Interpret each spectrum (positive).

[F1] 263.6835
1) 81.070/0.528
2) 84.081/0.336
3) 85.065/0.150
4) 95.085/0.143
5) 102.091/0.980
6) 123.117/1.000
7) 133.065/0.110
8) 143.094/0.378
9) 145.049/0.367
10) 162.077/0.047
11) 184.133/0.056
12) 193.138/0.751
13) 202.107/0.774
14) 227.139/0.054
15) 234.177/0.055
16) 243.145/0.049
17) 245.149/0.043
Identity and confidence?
No confident match or formula. RT = 199 s

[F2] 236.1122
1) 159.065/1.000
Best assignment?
Likely triacetin, CC(=O)OCC(COC(C)=O)OC(C)=O (C9H14O6, [M+NH4]+). RT = 199 s.
Assigned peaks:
- 159.065 = C7H11O4+ (C2H7NO2 lost)
Candidates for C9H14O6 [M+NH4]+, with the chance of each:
- triacetin, CC(=O)OCC(COC(C)=O)OC(C)=O: 0.80
- 1,1-diacetyloxypropan-2-yl acetate, CC(=O)OC(C)C(OC(C)=O)OC(C)=O: 0.04
- not listed: 0.16

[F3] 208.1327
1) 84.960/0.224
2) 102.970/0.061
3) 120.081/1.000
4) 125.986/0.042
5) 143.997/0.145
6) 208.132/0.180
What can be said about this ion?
Best ion formula, uncertain: C12H18NO2+. RT = 201 s.
Assigned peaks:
- 120.081 = C8H10N+ (C4H8O2 lost)
- 208.132 = C12H18NO2+ (precursor)

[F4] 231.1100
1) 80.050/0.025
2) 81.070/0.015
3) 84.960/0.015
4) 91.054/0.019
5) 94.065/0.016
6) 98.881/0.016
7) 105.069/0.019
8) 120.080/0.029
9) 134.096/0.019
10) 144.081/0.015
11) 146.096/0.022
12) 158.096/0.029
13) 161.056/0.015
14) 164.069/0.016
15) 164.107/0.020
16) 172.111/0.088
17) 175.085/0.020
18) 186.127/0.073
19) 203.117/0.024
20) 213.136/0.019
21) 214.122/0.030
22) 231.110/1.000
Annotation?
Composition C11H16N2NaO2+; not identified further. This ion alone may not settle the call. RT = 202 s

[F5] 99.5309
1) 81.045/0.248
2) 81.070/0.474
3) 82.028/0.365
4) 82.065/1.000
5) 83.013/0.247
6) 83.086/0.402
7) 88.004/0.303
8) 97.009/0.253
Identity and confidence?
Unknown. RT = 212 s

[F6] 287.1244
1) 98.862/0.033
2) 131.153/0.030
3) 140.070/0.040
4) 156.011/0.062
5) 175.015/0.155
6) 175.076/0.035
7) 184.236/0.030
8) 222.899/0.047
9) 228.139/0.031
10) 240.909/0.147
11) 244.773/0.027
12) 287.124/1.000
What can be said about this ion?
Composition C15H20NaO4+; not identified further. A better scan would help confirm this. RT = 213 s

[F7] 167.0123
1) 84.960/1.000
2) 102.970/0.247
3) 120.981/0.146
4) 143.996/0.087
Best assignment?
Reads as inorganic or metal-containing ion. RT = 218 s

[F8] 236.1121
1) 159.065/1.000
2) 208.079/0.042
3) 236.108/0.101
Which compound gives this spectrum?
Likely triacetin, CC(=O)OCC(COC(C)=O)OC(C)=O (C9H14O6, [M+NH4]+). RT = 221 s.
Assigned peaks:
- 159.065 = C7H11O4+ (C2H7NO2 lost)
Candidates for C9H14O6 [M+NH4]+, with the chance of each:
- triacetin, CC(=O)OCC(COC(C)=O)OC(C)=O: 0.79
- 1,1-diacetyloxypropan-2-yl acetate, CC(=O)OC(C)C(OC(C)=O)OC(C)=O: 0.04
- not listed: 0.17

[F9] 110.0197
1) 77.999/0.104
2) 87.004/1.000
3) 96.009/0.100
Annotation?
Likely magnesium adduct ion: MgC2H4N3O+. A better scan would help confirm this. RT = 223 s

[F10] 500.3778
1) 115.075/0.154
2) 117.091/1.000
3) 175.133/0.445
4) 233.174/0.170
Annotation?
Likely PPG (8), CC(O)COC(C)COC(C)COC(C)COC(C)COC(C)COC(C)COC(C)CO (C24H50O9, [M+NH4]+). Class: Organooxygen compounds. RT = 223 s.
Assigned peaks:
- 115.075 = C6H11O2+
- 117.091 = C6H13O2+
- 175.133 = C9H19O3+
- 233.174 = C12H25O4+
Candidates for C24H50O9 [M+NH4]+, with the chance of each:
- PPG (8), CC(O)COC(C)COC(C)COC(C)COC(C)COC(C)COC(C)COC(C)CO: 0.77
- OCCCOCCCOCCCOCCCOCCCOCCCOCCCOCCCO: 0.05
- CC(O)COC(C)COC(C)COC(C)COCC(C)OCC(C)OCC(C)OCC(C)O: 0.04
- not listed: 0.14

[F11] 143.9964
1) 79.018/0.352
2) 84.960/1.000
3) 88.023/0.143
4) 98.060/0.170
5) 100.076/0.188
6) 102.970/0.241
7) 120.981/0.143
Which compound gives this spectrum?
Likely calcium adduct ion: CaC3H6NO3+. RT = 224 s

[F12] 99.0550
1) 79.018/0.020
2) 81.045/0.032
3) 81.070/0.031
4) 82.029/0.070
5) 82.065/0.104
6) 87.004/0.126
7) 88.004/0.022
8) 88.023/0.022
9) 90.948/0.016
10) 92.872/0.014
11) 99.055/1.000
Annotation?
Likely formula C4H6N2O ([M+H]+, ion C4H7N2O+). RT = 226 s

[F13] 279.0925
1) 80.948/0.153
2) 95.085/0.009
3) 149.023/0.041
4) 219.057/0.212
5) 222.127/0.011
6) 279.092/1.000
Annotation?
Composition C18H16OP+; not identified further. RT = 230 s

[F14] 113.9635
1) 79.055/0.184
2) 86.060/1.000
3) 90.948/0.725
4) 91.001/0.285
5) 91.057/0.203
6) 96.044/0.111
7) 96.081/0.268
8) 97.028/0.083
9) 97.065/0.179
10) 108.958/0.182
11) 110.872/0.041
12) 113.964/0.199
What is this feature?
Not annotated. RT = 233 s

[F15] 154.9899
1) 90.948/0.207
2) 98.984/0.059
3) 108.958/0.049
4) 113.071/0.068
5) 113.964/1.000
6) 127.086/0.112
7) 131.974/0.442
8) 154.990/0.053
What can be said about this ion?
Reads as inorganic or metal-containing ion. RT = 234 s

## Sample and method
Organism or sample type: Homo sapiens
Mass spectrometer: Q Exactive
Preparation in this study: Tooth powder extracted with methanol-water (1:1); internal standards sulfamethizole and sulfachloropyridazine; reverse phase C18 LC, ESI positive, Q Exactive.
Sample metadata: clinical group: no disease reported; method: C18 reverse phase, ESI positive, Q Exactive; extract: methanol-water (1:1); material: tooth powder
Project: phase2 1000 teeth
